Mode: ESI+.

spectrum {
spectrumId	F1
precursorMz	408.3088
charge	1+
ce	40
57.0709	189 <C4H9+>,
81.0194	999 <CH5O4+>,
89.0609	568,
94.0274	396 <C3H5NNaO+>,
195.1237	718,
206.1519	187,
221.1763	304 <C11H25O4+>,
236.1634	259 <C12H23NNaO2+>,
250.1783	947,
301.8079	303
}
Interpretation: Best ion formula, uncertain: C22H43NNaO4+. It comes off at 187 s.

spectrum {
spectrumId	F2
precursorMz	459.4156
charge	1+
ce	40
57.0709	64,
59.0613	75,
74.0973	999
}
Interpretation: Fragments with one fitting formula: 74.0973 C4H12N+, 59.0613 C2H7N2+. Formula candidates: C26H55N2O4+, score 0.46. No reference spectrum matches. It comes off at 185 s.

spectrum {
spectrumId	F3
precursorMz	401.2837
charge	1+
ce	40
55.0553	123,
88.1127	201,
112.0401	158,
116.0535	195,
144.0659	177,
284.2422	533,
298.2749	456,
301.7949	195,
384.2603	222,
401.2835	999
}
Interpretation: Losses from the precursor: NH3 to 384.2603. Fragments with one fitting formula: 112.0401 C5H6NO2+, 88.1127 C5H14N+. No formula scored well. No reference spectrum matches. It comes off at 184 s.

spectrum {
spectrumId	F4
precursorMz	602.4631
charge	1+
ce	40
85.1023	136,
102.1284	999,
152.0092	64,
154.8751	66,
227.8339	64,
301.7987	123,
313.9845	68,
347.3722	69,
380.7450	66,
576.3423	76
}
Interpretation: Fragments with one fitting formula: 102.1284 C6H16N+, 85.1023 C6H13+. Formula candidates: C33H64NO8+, score 0.36. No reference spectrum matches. It comes off at 182 s.

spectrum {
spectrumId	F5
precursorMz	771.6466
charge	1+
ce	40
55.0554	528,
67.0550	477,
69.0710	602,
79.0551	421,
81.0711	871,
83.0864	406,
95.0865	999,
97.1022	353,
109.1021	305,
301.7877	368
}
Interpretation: Fragments with one fitting formula: 109.1021 C8H13+, 97.1022 C7H13+, 95.0865 C7H11+, 83.0864 C6H11+, 79.0551 C6H7+, 67.0550 C5H7+. No formula scored well. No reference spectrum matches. It comes off at 186 s.

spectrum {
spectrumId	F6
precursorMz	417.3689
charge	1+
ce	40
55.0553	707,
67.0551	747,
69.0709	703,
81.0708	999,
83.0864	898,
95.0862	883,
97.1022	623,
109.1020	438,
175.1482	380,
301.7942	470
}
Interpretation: Formula candidates: C23H49N2O4+, score 0.73. Assuming C23H49N2O4+: assigned ions: 109.1020 C8H13+, 97.1022 C7H13+, 95.0862 C7H11+, 83.0864 C6H11+, 81.0708 C6H9+, 69.0709 C5H9+, 67.0551 C5H7+, 55.0553 C4H7+. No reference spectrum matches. It comes off at 185 s.

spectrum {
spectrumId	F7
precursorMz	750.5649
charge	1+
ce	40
60.0817	84 <C3H10N+>,
86.0974	265 <C5H12N+>,
88.1130	74 <C5H14N+>,
125.0003	169 <C2H6O4P+>,
184.0737	999 <C5H15NO4P+>,
301.7878	45
}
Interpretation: The ion is C40H81NO9P+. Likely class: Glycerophospholipids. It comes off at 183 s.

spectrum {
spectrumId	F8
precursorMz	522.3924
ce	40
56.0504	120 <C3H6N+>,
60.0816	203 <C3H10N+>,
86.0974	835 <C5H12N+>,
98.9854	138 <H4O4P+>,
102.1281	229 <C6H16N+>,
104.1075	641 <C5H14NO+>,
125.0002	667 <C2H6O4P+>,
184.0738	784 <C5H15NO4P+>,
301.7848	269,
522.3952	999 <precursor>
}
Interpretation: Probably LPC O-19:1, C27H56NO6P, as [M+H]+. It comes off at 183 s.

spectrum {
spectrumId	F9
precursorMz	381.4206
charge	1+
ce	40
57.0708	30 <C4H9+>,
74.0974	36 <C4H12N+>,
101.1078	29 <C5H13N2+>,
130.1595	85 <C8H20N+>,
157.1699	40,
301.7753	19,
301.8062	36,
325.3604	28 <C21H45N2+ (C4H8 lost)>,
352.2393	19,
381.4209	999 <precursor>
}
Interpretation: Best ion formula, uncertain: C25H53N2+. This ion alone may not settle the call. It comes off at 188 s.

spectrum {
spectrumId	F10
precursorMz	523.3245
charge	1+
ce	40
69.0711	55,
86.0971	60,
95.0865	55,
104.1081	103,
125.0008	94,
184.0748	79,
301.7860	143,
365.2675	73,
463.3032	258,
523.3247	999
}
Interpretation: Fragments with one fitting formula: 104.1081 C5H14NO+, 95.0865 C7H11+, 86.0971 C5H12N+. No formula scored well. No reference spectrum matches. It comes off at 182 s.

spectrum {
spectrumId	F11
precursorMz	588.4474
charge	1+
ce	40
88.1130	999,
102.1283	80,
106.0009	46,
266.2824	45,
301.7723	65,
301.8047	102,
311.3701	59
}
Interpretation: Fragments with one fitting formula: 102.1283 C6H16N+, 88.1130 C5H14N+. Formula candidates: C32H62NO8+, score 0.74. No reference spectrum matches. It comes off at 182 s.

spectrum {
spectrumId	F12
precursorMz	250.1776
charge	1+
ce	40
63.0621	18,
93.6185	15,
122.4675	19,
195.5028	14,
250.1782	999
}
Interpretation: The ion is C13H25NNaO2+. This ion alone may not settle the call. It comes off at 185 s.

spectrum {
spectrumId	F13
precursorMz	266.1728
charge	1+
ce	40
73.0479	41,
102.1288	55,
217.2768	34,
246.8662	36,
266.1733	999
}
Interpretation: The ion is C13H25NNaO3+. This ion alone may not settle the call. It comes off at 186 s.

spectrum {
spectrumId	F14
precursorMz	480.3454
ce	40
57.0710	95 <C4H9+>,
84.0821	153 <C5H10N+>,
89.0609	102,
113.0605	999 <C6H9O2+>,
139.8941	94,
205.0526	93,
308.3308	546,
326.3427	270,
462.3382	183 <C24H49NO5P+ (H2O lost)>,
480.3454	544 <precursor>
}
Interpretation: A weak lead: LPE O-19:1, C24H50NO6P, [M+H]+. It comes off at 188 s.

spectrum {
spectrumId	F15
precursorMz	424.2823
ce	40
58.0662	130 <C3H8N+>,
61.9515	89,
88.1129	999 <C5H14N+>,
89.0605	446,
96.9934	188 <C4HO3+>,
125.0711	96,
133.0871	213,
160.9165	94,
239.1499	399,
301.7982	178
}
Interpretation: Best ion formula, uncertain: C22H43KNO4+. This ion alone may not settle the call. It comes off at 185 s.

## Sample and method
Species: Homo sapiens
Mass spectrometer: Thermo Q Exactive HF hybrid Orbitrap
Material: A549 cells
Time: 4 days
Strain: A549
Treatment: mock infection (DMEM only)
Project: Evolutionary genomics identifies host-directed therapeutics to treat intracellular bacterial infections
